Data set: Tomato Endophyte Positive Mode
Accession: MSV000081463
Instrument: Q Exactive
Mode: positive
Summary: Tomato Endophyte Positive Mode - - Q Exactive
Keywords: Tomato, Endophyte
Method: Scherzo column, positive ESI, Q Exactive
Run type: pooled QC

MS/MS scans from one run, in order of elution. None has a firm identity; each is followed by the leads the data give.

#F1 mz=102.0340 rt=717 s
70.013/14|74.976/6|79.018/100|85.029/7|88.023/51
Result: No confident match or formula.

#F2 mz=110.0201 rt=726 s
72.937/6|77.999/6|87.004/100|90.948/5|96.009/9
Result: Probably not a sample metabolite as such: magnesium adduct ion, MgC2H4N3O+.

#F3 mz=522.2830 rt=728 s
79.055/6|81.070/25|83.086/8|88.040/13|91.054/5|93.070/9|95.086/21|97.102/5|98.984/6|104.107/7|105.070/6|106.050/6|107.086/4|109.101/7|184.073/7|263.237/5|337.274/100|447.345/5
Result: C24H45NO9P+; most likely C24H44NO9P as [M+H]+. No structure assigned. Likely class: Glycerophospholipids.
Fragment ions: 337.274: C21H37O3+ | 263.237: C18H31O+ | 184.073: C5H15NO4P+ | 109.101: C8H13+ | 107.086: C8H11+ | 106.050: C3H8NO3+ | 105.070: C8H9+ | 104.107: C5H14NO+ | 98.984: H4O4P+ | 97.102: C7H13+ | 95.086: C7H11+ | 93.070: C7H9+ | 91.054: C7H7+ | 88.040: C3H6NO2+ | 83.086: C6H11+ | 81.070: C6H9+ | 79.055: C6H7+

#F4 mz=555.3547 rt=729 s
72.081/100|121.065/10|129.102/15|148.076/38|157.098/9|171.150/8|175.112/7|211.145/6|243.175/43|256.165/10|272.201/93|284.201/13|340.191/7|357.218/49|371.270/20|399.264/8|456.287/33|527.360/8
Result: Low-mass fragments fit 171.150 C9H19N2O+, 157.098 C7H13N2O2+, 129.102 C6H13N2O+, 121.065 C8H9O+, 72.081 C4H10N+. Formula candidates: C31H47N4O5+ (score 0.09, explains 100%).

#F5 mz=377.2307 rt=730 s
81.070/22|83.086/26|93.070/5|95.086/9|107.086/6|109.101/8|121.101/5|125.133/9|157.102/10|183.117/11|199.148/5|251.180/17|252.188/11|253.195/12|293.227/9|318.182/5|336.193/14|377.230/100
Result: Ion formula probably C20H34NaO5+. Another ion of the same compound would help confirm this.
Fragment ions: 377.230: C20H34NaO5+ (precursor) | 253.195: C19H25+ | 252.188: C19H24+• | 251.180: C19H23+ | 199.148: C15H19+ | 183.117: C14H15+ | 157.102: C12H13+ | 125.133: C9H17+ | 121.101: C9H13+ | 109.101: C8H13+ | 107.086: C8H11+ | 95.086: C7H11+ | 93.070: C7H9+ | 83.086: C6H11+ | 81.070: C6H9+

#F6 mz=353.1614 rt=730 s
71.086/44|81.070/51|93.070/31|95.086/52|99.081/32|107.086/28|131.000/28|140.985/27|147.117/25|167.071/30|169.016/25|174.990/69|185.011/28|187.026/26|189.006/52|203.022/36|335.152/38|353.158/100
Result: Neutral losses: H2O to 335.152. Low-mass fragments fit 147.117 C11H15+, 107.086 C8H11+, 99.081 C6H11O+, 95.086 C7H11+, 93.070 C7H9+, 81.070 C6H9+, 71.086 C5H11+. Formula candidates: C17H26N2O4P+ (score 0.32, explains 96%).

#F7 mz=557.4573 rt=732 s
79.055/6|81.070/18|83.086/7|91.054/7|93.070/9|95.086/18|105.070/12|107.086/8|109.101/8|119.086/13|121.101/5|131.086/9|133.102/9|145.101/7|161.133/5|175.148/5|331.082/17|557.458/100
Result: Ion formula probably C36H61O4+.
Fragment ions: 557.458: C36H61O4+ (precursor) | 175.148: C13H19+ | 161.133: C12H17+ | 145.101: C11H13+ | 133.102: C10H13+ | 131.086: C10H11+ | 121.101: C9H13+ | 119.086: C9H11+ | 109.101: C8H13+ | 107.086: C8H11+ | 105.070: C8H9+ | 95.086: C7H11+ | 93.070: C7H9+ | 91.054: C7H7+ | 83.086: C6H11+ | 81.070: C6H9+ | 79.055: C6H7+

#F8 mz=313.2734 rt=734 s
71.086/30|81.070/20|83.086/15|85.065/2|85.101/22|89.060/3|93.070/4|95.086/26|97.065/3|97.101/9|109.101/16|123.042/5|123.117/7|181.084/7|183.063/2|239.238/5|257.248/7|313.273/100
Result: Probably MG 16:0, C19H38O4, as [M+H-H2O]+.
Fragment ions: 313.273: C19H37O3+ (precursor) | 257.248: C16H33O2+ | 239.238: C16H31O+ | 123.117: C9H15+ | 109.101: C8H13+ | 97.101: C7H13+ | 97.065: C6H9O+ | 95.086: C7H11+ | 93.070: C7H9+ | 85.101: C6H13+ | 85.065: C5H9O+ | 83.086: C6H11+ | 81.070: C6H9+ | 71.086: C5H11+

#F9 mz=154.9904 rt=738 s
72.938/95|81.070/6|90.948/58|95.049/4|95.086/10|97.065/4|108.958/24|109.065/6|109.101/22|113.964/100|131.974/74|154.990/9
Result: Likely inorganic or metal-containing ion.

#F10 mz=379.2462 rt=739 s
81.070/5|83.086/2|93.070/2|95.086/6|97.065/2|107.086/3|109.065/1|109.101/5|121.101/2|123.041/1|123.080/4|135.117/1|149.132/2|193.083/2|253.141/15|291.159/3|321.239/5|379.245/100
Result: Ion formula probably C20H36NaO5+. Another ion of the same compound would help confirm this.
Fragment ions: 379.245: C20H36NaO5+ (precursor) | 321.239: C18H34NaO3+ | 253.141: C12H22NaO4+ | 193.083: C9H14NaO3+ | 149.132: C11H17+ | 135.117: C10H15+ | 123.080: C8H11O+ | 123.041: C5H8NaO2+ | 121.101: C9H13+ | 109.101: C8H13+ | 109.065: C7H9O+ | 107.086: C8H11+ | 97.065: C6H9O+ | 95.086: C7H11+ | 93.070: C7H9+ | 83.086: C6H11+ | 81.070: C6H9+

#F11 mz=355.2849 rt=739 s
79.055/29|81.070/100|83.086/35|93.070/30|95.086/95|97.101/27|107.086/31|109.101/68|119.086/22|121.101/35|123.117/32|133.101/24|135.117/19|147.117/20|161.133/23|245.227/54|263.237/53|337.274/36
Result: C21H39O4+; most likely C21H38O4 as [M+H]+. No structure assigned.
Fragment ions: 337.274: C21H37O3+ | 263.237: C18H31O+ | 245.227: C18H29+ | 161.133: C12H17+ | 147.117: C11H15+ | 135.117: C10H15+ | 133.101: C10H13+ | 123.117: C9H15+ | 121.101: C9H13+ | 119.086: C9H11+ | 109.101: C8H13+ | 107.086: C8H11+ | 97.101: C7H13+ | 95.086: C7H11+ | 93.070: C7H9+ | 83.086: C6H11+ | 81.070: C6H9+ | 79.055: C6H7+

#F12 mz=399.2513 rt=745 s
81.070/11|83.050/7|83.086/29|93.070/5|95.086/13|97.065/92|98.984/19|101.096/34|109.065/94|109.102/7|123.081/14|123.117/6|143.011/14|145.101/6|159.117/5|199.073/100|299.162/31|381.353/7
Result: Tentatively Tri(butoxyethyl)phosphate, CCCCOCCOP(=O)(OCCOCCCC)OCCOCCCC (C18H39O7P, [M+H]+). Likely class: Organic phosphoric acids and derivatives.
Fragment ions: 299.162: C12H28O6P+ | 199.073: C6H16O5P+ | 159.117: C12H15+ | 145.101: C11H13+ | 143.011: C2H8O5P+ | 123.117: C9H15+ | 123.081: C8H11O+ | 109.102: C8H13+ | 109.065: C7H9O+ | 101.096: C6H13O+ | 98.984: H4O4P+ | 97.065: C6H9O+ | 95.086: C7H11+ | 93.070: C7H9+ | 83.086: C6H11+ | 83.050: C5H7O+ | 81.070: C6H9+
Chance of each structure for C18H39O7P [M+H]+: Tri(butoxyethyl)phosphate, CCCCOCCOP(=O)(OCCOCCCC)OCCOCCCC, p=59% | tris[2-(2-methylpropoxy)ethyl] phosphate, CC(C)COCCOP(=O)(OCCOCC(C)C)OCCOCC(C)C, p=5% | tris(6-hydroxyhexyl) phosphate, O=P(OCCCCCCO)(OCCCCCCO)OCCCCCCO, p=3% | tris(2-butan-2-yloxyethyl) phosphate, CCC(C)OCCOP(=O)(OCCOC(C)CC)OCCOC(C)CC, p=3% | other, p=30%

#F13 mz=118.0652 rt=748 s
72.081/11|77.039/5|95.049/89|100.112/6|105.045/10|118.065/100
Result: Ion formula probably C8H8N+.

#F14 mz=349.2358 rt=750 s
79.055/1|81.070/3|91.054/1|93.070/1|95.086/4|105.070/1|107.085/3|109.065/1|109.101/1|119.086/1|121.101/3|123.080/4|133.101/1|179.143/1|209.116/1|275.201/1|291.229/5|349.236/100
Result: Ion formula probably C19H34NaO4+.
Fragment ions: 349.236: C19H34NaO4+ (precursor) | 291.229: C17H32NaO2+ | 275.201: C18H27O2+ | 209.116: C10H18NaO3+ | 179.143: C12H19O+ | 133.101: C10H13+ | 123.080: C8H11O+ | 121.101: C9H13+ | 119.086: C9H11+ | 109.101: C8H13+ | 109.065: C7H9O+ | 107.085: C8H11+ | 105.070: C8H9+ | 95.086: C7H11+ | 93.070: C7H9+ | 91.054: C7H7+ | 81.070: C6H9+ | 79.055: C6H7+

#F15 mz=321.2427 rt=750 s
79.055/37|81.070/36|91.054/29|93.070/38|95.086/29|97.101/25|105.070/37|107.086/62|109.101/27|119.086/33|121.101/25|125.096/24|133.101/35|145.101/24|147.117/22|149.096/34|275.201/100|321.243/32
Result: A weak lead: FA 18:4;O ethyl ester, C20H32O3, [M+H]+.
Fragment ions: 321.243: C20H33O3+ (precursor) | 275.201: C18H27O2+ | 149.096: C10H13O+ | 147.117: C11H15+ | 145.101: C11H13+ | 133.101: C10H13+ | 125.096: C8H13O+ | 121.101: C9H13+ | 119.086: C9H11+ | 109.101: C8H13+ | 107.086: C8H11+ | 105.070: C8H9+ | 97.101: C7H13+ | 95.086: C7H11+ | 93.070: C7H9+ | 91.054: C7H7+ | 81.070: C6H9+ | 79.055: C6H7+

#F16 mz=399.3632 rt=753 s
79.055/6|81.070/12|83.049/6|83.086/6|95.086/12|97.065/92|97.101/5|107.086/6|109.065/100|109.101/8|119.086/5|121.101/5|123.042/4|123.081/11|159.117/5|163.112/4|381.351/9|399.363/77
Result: Tentatively campest-4-en-3-one, CC(C)C(C)CCC(C)C1CCC2C3CCC4=CC(=O)CCC4(C)C3CCC12C (C28H46O, [M+H]+). Likely class: Steroids and steroid derivatives.
Fragment ions: 399.363: C28H47O+ (precursor) | 381.351: C28H45+ | 163.112: C11H15O+ | 159.117: C12H15+ | 123.081: C8H11O+ | 121.101: C9H13+ | 119.086: C9H11+ | 109.101: C8H13+ | 109.065: C7H9O+ | 107.086: C8H11+ | 97.101: C7H13+ | 97.065: C6H9O+ | 95.086: C7H11+ | 83.086: C6H11+ | 83.049: C5H7O+ | 81.070: C6H9+ | 79.055: C6H7+
Chance of each structure for C28H46O [M+H]+: campest-4-en-3-one, CC(C)C(C)CCC(C)C1CCC2C3CCC4=CC(=O)CCC4(C)C3CCC12C, p=70% | CCC(C)CCCC(C)C1CCC2C3CCC4=CC(=O)CCC4(C)C3CCC12C, p=3% | other, p=27%

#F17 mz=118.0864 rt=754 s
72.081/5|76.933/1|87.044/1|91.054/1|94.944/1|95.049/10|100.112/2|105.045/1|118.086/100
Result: Ion formula C5H12NO2+; adduct and structure open.

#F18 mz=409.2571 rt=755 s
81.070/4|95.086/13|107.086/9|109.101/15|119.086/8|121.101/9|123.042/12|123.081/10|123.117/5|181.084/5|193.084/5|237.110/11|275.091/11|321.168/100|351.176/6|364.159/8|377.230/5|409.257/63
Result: Ion formula probably C21H38NaO6+.
Fragment ions: 409.257: C21H38NaO6+ (precursor) | 377.230: C20H34NaO5+ | 321.168: C16H26NaO5+ | 237.110: C11H18NaO4+ | 193.084: C9H14NaO3+ | 181.084: C8H14NaO3+ | 123.117: C9H15+ | 123.081: C8H11O+ | 123.042: C5H8NaO2+ | 121.101: C9H13+ | 119.086: C9H11+ | 109.101: C8H13+ | 107.086: C8H11+ | 95.086: C7H11+ | 81.070: C6H9+

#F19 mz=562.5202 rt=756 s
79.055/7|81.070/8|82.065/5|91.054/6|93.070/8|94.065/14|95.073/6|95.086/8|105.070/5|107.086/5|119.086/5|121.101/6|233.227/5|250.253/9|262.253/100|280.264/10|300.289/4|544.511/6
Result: A weak lead: Cer 36:3;O2, C36H67NO3, [M+H]+.
Fragment ions: 544.511: C36H66NO2+ | 300.289: C18H38NO2+ | 280.264: C18H34NO+ | 262.253: C18H32N+ | 250.253: C17H32N+ | 233.227: C17H29+ | 121.101: C9H13+ | 119.086: C9H11+ | 107.086: C8H11+ | 105.070: C8H9+ | 95.086: C7H11+ | 94.065: C6H8N+ | 93.070: C7H9+ | 91.054: C7H7+ | 82.065: C5H8N+ | 81.070: C6H9+ | 79.055: C6H7+

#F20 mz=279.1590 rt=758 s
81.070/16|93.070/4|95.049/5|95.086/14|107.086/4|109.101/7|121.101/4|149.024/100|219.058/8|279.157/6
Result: [M+H]+ of C16H22O4; a weak lead is Dibutyl phthalate, CCCCOC(=O)c1ccccc1C(=O)OCCCC or something close to it. Likely class: Benzene and substituted derivatives.
Fragment ions: 279.157: C16H23O4+ (precursor) | 149.024: C8H5O3+ | 121.101: C9H13+ | 109.101: C8H13+ | 107.086: C8H11+ | 95.086: C7H11+ | 95.049: C6H7O+ | 93.070: C7H9+ | 81.070: C6H9+
Chance of each structure for C16H22O4 [M+H]+: Dibutyl phthalate, CCCCOC(=O)c1ccccc1C(=O)OCCCC, p=61% | Diisobutyl phthalate, CC(C)COC(=O)c1ccccc1C(=O)OCC(C)C, p=8% | other, p=31%

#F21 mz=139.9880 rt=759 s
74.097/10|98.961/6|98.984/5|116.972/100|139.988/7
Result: Likely inorganic or metal-containing ion.

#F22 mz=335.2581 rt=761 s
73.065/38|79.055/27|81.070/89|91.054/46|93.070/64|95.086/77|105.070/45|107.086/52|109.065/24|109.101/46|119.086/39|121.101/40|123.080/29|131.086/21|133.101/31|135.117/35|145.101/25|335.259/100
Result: A weak lead: MG 18:3, C21H36O4, [M+H-H2O]+.
Fragment ions: 335.259: C21H35O3+ (precursor) | 145.101: C11H13+ | 135.117: C10H15+ | 133.101: C10H13+ | 131.086: C10H11+ | 123.080: C8H11O+ | 121.101: C9H13+ | 119.086: C9H11+ | 109.101: C8H13+ | 109.065: C7H9O+ | 107.086: C8H11+ | 105.070: C8H9+ | 95.086: C7H11+ | 93.070: C7H9+ | 91.054: C7H7+ | 81.070: C6H9+ | 79.055: C6H7+ | 73.065: C4H9O+

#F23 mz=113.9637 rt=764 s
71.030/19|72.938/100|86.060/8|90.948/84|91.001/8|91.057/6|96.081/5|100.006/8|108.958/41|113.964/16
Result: Probably not a sample metabolite as such: iron adduct ion, FeC2H4NO+.

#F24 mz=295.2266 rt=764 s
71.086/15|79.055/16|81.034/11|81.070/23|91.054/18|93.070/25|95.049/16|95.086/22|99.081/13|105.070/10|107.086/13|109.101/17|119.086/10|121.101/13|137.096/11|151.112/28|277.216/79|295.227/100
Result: A weak lead: FA 18:3;O, C18H30O3, [M+H]+.
Fragment ions: 295.227: C18H31O3+ (precursor) | 277.216: C18H29O2+ | 151.112: C10H15O+ | 137.096: C9H13O+ | 121.101: C9H13+ | 119.086: C9H11+ | 109.101: C8H13+ | 107.086: C8H11+ | 105.070: C8H9+ | 99.081: C6H11O+ | 95.086: C7H11+ | 95.049: C6H7O+ | 93.070: C7H9+ | 91.054: C7H7+ | 81.070: C6H9+ | 81.034: C5H5O+ | 79.055: C6H7+ | 71.086: C5H11+

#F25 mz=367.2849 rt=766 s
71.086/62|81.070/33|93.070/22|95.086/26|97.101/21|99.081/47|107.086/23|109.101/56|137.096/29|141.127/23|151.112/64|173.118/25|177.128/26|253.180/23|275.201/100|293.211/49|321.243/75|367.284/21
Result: Ion formula probably C22H39O4+.
Fragment ions: 367.284: C22H39O4+ (precursor) | 321.243: C20H33O3+ | 293.211: C18H29O3+ | 253.180: C15H25O3+ | 177.128: C12H17O+ | 173.118: C9H17O3+ | 151.112: C10H15O+ | 141.127: C9H17O+ | 137.096: C9H13O+ | 109.101: C8H13+ | 107.086: C8H11+ | 99.081: C6H11O+ | 97.101: C7H13+ | 95.086: C7H11+ | 93.070: C7H9+ | 81.070: C6H9+ | 71.086: C5H11+
